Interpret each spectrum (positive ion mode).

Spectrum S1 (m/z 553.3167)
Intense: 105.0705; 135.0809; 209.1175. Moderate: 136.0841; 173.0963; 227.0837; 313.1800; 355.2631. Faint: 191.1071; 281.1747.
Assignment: By mass alone: 105.0705 C8H9+. RT = 12.6 min

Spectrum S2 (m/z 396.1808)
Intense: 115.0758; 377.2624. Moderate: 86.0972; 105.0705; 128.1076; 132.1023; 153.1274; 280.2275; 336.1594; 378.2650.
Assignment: Best ion formula, uncertain: C23H26NO5+. This scan alone may not settle the call. RT = 12.6 min.
Peak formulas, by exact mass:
- 336.1594: C21H22NO3+ (C2H4O2 lost)
- 153.1274: C10H17O+
- 132.1023: C6H14NO2+
- 128.1076: C7H14NO+
- 115.0758: C6H11O2+
- 105.0705: C8H9+
- 86.0972: C5H12N+

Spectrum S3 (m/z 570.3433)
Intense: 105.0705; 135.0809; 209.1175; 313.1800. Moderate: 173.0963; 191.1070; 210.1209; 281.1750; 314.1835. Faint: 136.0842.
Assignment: By mass alone: 105.0705 C8H9+. RT = 12.6 min

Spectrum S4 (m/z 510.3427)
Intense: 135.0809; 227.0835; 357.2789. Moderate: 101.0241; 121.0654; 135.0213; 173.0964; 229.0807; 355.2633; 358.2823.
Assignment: Likely CC(CCC(=O)O)C1CCC2C3C(O)CC4CC(OC(=O)CCC(=O)O)CCC4(C)C3CCC12C or a close isomer (C28H44O7, [M+NH4]+). RT = 12.6 min.
Peak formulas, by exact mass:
- 357.2789: C24H37O2+
- 173.0964: C12H13O+
- 101.0241: C4H5O3+
Candidates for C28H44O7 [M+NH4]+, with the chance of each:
- CC(CCC(=O)O)C1CCC2C3C(O)CC4CC(OC(=O)CCC(=O)O)CCC4(C)C3CCC12C (25%)
- CC(CCC(=O)O)C1CCC2C3CCC4CC(OC(=O)CCC(=O)O)CCC4(C)C3CC(O)C12C (8%)
- not listed (67%)

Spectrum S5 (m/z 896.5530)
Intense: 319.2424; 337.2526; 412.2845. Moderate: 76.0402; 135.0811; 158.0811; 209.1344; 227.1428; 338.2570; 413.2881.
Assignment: By mass alone: 76.0402 C2H6NO2+. RT = 12.6 min

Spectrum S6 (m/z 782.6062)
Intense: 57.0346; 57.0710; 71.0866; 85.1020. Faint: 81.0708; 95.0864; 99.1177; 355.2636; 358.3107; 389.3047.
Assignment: Best ion formula, uncertain: C45H85NO7P+. RT = 12.6 min.
Peak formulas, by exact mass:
- 389.3047: C25H41O3+
- 358.3107: C24H40NO+
- 99.1177: C7H15+
- 95.0864: C7H11+
- 85.1020: C6H13+
- 81.0708: C6H9+
- 71.0866: C5H11+
- 57.0710: C4H9+
- 57.0346: C3H5O+

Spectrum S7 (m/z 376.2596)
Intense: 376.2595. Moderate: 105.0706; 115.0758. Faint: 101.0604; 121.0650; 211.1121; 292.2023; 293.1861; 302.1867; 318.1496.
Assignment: Likely formula C21H33N3O3 ([M+H]+, ion C21H34N3O3+). RT = 12.6 min.
Peak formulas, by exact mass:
- 376.2595: C21H34N3O3+ precursor
- 302.1867: C17H24N3O2+ (C4H10O lost)
- 293.1861: C16H25N2O3+ (C5H9N lost)
- 292.2023: C16H26N3O2+ (C5H8O lost)
- 115.0758: C6H11O2+
- 105.0706: C8H9+
- 101.0604: C5H9O2+
Candidates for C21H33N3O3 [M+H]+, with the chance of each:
- CC(C)(C)C(=O)Nc1cc(NC(=O)C(C)(C)C)cc(NC(=O)C(C)(C)C)c1 (24%)
- not listed (76%)

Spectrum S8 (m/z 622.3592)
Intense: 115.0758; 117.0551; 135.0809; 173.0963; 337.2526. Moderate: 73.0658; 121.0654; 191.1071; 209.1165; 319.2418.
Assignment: Formula candidates: C33H52NO10+ 0.59. Assuming C33H52NO10+: peaks explained: 337.2526 C24H33O+, 319.2418 C24H31+, 191.1071 C12H15O2+, 173.0963 C12H13O+, 117.0551 C5H9O3+, 115.0758 C6H11O2+, 73.0658 C4H9O+. RT = 12.6 min

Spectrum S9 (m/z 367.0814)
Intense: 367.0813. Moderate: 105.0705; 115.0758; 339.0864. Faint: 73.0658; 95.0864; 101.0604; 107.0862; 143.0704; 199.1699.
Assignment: Losses from the precursor: CO to 339.0864. Formula candidates: C20H15O7+ 0.86. Assuming C20H15O7+: assigned ions: 339.0864 C19H15O6+, 105.0705 C8H9+. RT = 12.7 min

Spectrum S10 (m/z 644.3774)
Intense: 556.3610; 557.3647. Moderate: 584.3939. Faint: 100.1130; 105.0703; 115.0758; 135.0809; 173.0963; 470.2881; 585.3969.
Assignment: By mass alone: 115.0758 C6H11O2+, 105.0703 C8H9+, 100.1130 C6H14N+. RT = 12.7 min

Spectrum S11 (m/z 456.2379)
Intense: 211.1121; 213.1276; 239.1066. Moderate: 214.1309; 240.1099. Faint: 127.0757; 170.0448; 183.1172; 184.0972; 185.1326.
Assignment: Best ion formula, uncertain: C26H34NO6+. RT = 12.8 min.
Peak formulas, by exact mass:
- 239.1066: C16H15O2+
- 213.1276: C15H17O+
- 211.1121: C15H15O+
- 185.1326: C14H17+
- 184.0972: C9H14NO3+
- 183.1172: C14H15+
- 170.0448: C7H8NO4+
- 127.0757: C7H11O2+

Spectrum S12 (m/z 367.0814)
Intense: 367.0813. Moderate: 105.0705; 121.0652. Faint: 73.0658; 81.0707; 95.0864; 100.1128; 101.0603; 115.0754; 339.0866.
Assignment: Losses from the precursor: CO to 339.0866. By mass alone: 105.0705 C8H9+, 101.0603 C5H9O2+, 100.1128 C6H14N+, 95.0864 C7H11+, 81.0707 C6H9+, 73.0658 C4H9O+. RT = 12.8 min

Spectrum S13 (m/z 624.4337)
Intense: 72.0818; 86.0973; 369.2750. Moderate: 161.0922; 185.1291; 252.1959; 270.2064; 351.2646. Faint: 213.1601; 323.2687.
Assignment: Best ion formula, uncertain: C32H58N5O7+. This scan alone may not settle the call. RT = 12.9 min.
Peak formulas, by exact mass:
- 369.2750: C20H37N2O4+
- 351.2646: C20H35N2O3+
- 270.2064: C15H28NO3+
- 252.1959: C15H26NO2+
- 213.1601: C11H21N2O2+
- 185.1291: C9H17N2O2+
- 161.0922: C6H13N2O3+
- 86.0973: C5H12N+
- 72.0818: C4H10N+

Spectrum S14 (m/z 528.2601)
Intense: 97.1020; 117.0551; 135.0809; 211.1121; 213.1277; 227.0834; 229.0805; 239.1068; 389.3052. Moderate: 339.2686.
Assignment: By mass alone: 117.0551 C5H9O3+, 97.1020 C7H13+. RT = 12.9 min

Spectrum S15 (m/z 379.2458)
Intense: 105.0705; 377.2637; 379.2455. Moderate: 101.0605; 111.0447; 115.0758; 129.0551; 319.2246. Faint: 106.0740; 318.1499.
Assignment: Losses from the precursor: C2H4O2 to 319.2246. By mass alone: 129.0551 C6H9O3+, 115.0758 C6H11O2+, 111.0447 C6H7O2+, 105.0705 C8H9+, 101.0605 C5H9O2+. RT = 12.9 min

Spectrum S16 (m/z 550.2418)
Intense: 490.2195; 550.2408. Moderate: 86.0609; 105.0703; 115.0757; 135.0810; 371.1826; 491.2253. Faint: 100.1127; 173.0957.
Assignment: By mass alone: 115.0757 C6H11O2+, 105.0703 C8H9+, 100.1127 C6H14N+, 86.0609 C4H8NO+. RT = 12.9 min

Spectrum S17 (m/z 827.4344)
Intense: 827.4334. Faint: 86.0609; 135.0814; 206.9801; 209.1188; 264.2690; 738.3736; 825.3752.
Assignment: By mass alone: 86.0609 C4H8NO+. RT = 12.9 min

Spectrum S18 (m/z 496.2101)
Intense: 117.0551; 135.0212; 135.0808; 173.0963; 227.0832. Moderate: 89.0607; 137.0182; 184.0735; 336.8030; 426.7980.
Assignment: Best ion formula, uncertain: C25H35ClNO7+. RT = 12.9 min.
Peak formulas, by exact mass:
- 227.0832: C12H16ClO2+
- 184.0735: C6H15ClNO3+
- 173.0963: C12H13O+
- 135.0212: C5H8ClO2+
- 117.0551: C5H9O3+

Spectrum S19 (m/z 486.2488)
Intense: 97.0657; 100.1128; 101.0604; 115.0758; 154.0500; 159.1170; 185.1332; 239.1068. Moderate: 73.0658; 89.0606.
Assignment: Likely formula C27H35NO7 ([M+H]+, ion C27H36NO7+). RT = 12.9 min.
Peak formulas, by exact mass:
- 239.1068: C16H15O2+
- 185.1332: C14H17+
- 159.1170: C12H15+
- 154.0500: C7H8NO3+
- 115.0758: C6H11O2+
- 101.0604: C5H9O2+
- 100.1128: C6H14N+
- 97.0657: C6H9O+
- 73.0658: C4H9O+

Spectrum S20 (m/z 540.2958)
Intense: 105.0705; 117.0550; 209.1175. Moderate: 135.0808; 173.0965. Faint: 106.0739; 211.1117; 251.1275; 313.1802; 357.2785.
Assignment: Best ion formula, uncertain: C31H42NO7+. RT = 12.9 min.
Peak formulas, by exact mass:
- 357.2785: C24H37O2+
- 313.1802: C20H25O3+
- 251.1275: C14H19O4+
- 211.1117: C15H15O+
- 209.1175: C12H17O3+
- 173.0965: C12H13O+
- 117.0550: C5H9O3+
- 105.0705: C8H9+

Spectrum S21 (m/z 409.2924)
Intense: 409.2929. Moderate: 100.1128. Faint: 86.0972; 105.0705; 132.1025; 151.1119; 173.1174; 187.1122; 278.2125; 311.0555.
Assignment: By mass alone: 132.1025 C6H14NO2+, 105.0705 C8H9+, 100.1128 C6H14N+, 86.0972 C5H12N+. RT = 12.9 min

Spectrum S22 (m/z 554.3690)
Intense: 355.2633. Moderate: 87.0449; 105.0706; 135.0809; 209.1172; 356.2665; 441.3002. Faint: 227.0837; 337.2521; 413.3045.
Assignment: Best ion formula, uncertain: C30H52NO8+. This scan alone may not settle the call. RT = 12.9 min

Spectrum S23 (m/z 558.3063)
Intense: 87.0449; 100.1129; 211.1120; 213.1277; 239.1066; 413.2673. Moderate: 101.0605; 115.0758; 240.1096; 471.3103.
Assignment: Best ion formula, uncertain: C31H44NO8+. RT = 12.9 min.
Peak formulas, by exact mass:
- 471.3103: C29H43O5+ (C2HNO3 lost)
- 239.1066: C16H15O2+
- 213.1277: C15H17O+
- 211.1120: C15H15O+
- 115.0758: C6H11O2+
- 101.0605: C5H9O2+
- 100.1129: C6H14N+
- 87.0449: C4H7O2+

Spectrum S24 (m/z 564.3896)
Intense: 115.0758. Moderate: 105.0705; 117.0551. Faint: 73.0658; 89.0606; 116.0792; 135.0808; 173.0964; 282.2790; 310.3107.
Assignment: Formula candidates: C32H54NO7+ 0.84. Assuming C32H54NO7+: fragment formulas: 310.3107 C20H40NO+, 282.2790 C18H36NO+, 173.0964 C12H13O+, 117.0551 C5H9O3+, 115.0758 C6H11O2+, 105.0705 C8H9+, 73.0658 C4H9O+. RT = 12.9 min

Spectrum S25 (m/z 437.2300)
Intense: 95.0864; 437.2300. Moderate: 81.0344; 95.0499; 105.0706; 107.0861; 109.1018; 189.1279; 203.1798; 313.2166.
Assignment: Best ion formula, uncertain: C25H34NaO5+. RT = 12.9 min.
Peak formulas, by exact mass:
- 437.2300: C25H34NaO5+ precursor
- 313.2166: C21H29O2+
- 203.1798: C15H23+
- 189.1279: C13H17O+
- 109.1018: C8H13+
- 107.0861: C8H11+
- 105.0706: C8H9+
- 95.0864: C7H11+
- 95.0499: C6H7O+
- 81.0344: C5H5O+

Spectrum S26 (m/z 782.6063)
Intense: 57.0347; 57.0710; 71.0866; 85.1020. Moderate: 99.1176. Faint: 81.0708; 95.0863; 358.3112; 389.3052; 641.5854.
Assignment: Best ion formula, uncertain: C45H85NO7P+. RT = 13.0 min.
Peak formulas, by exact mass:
- 641.5854: C43H77O3+
- 389.3052: C25H41O3+
- 358.3112: C24H40NO+
- 99.1176: C7H15+
- 95.0863: C7H11+
- 85.1020: C6H13+
- 81.0708: C6H9+
- 71.0866: C5H11+
- 57.0710: C4H9+
- 57.0347: C3H5O+

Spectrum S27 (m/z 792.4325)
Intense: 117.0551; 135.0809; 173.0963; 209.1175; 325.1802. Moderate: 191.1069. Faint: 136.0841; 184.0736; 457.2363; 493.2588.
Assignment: By mass alone: 117.0551 C5H9O3+. RT = 13.0 min

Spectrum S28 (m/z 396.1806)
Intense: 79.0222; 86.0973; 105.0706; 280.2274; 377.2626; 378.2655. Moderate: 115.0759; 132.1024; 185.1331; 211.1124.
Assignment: Best ion formula, uncertain: C23H26NO5+. RT = 13.0 min.
Peak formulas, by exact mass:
- 211.1124: C15H15O+
- 185.1331: C14H17+
- 132.1024: C6H14NO2+
- 115.0759: C6H11O2+
- 105.0706: C8H9+
- 86.0973: C5H12N+

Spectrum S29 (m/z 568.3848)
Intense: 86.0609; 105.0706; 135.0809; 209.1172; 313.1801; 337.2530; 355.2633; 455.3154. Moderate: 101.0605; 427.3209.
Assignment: Best ion formula, uncertain: C31H54NO8+. This scan alone may not settle the call. RT = 13.0 min.
Peak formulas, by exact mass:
- 455.3154: C29H43O4+
- 427.3209: C28H43O3+
- 209.1172: C12H17O3+
- 105.0706: C8H9+
- 101.0605: C5H9O2+

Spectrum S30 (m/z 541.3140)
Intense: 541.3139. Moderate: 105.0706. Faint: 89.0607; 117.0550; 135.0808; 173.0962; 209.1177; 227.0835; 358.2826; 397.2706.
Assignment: Likely formula C30H46O7 ([M+Na]+, ion C30H46NaO7+). This scan alone may not settle the call. RT = 13.0 min.
Peak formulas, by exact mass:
- 541.3139: C30H46NaO7+ precursor
- 397.2706: C24H38NaO3+
- 209.1177: C12H17O3+
- 173.0962: C12H13O+
- 117.0550: C5H9O3+
- 105.0706: C8H9+
Candidates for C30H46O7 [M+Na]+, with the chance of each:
- Cucurbitacin F, CC(C)(O)C=CC(=O)C(C)(O)C1C(O)CC2(C)C3CC=C4C(CC(O)C(O)C4(C)C)C3(C)C(=O)CC12C (11%)
- not listed (89%)

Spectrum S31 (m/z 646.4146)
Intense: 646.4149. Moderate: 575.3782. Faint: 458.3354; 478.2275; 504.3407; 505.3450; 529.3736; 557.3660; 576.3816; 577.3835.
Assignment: [M+Na]+ of C32H57N5O7; a weak lead is Chrysogeamide B, CCCCCCC(C)C1CC(=O)NCC(=O)NC(C(C)C)C(=O)NC(CC(C)C)C(=O)NC(C)C(=O)NC(C(C)C)C(=O)O1 or something close to it. This ion alone may not settle the call. RT = 13.1 min.
Peak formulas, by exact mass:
- 646.4149: C32H57N5NaO7+ precursor
- 575.3782: C29H52N4NaO6+ (C3H5NO lost)
- 478.2275: C20H33N5NaO7+

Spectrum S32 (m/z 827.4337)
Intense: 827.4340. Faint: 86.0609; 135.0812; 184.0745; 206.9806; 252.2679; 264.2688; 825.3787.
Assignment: By mass alone: 86.0609 C4H8NO+. RT = 13.1 min

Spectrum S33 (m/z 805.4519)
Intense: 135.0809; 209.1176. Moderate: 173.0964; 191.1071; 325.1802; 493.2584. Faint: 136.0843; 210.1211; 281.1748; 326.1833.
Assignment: Not annotated. RT = 13.1 min

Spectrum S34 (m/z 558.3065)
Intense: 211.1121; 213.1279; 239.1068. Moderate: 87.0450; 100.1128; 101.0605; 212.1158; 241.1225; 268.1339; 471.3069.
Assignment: Best ion formula, uncertain: C31H44NO8+. RT = 13.1 min.
Peak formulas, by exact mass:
- 268.1339: C17H18NO2+
- 241.1225: C16H17O2+
- 239.1068: C16H15O2+
- 213.1279: C15H17O+
- 211.1121: C15H15O+
- 101.0605: C5H9O2+
- 100.1128: C6H14N+
- 87.0450: C4H7O2+

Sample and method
Sample origin: Fusarium fujikuroi
Mass spectrometer: Q Exactive
This injection: material: culture extract; medium: low-nitrogen ICI medium (6 mM NH4NO3); treatment: conditioned medium of R. solanacearum GMI1000 (ralsolamycin producer)
Study: Fusarium
